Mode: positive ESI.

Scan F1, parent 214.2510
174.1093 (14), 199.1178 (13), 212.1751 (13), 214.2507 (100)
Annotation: Tentative composition C14H32N+. This scan alone may not settle the call. Observed at 809 s.

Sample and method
Acquired on: maXis
Run details: run type: blank
Project: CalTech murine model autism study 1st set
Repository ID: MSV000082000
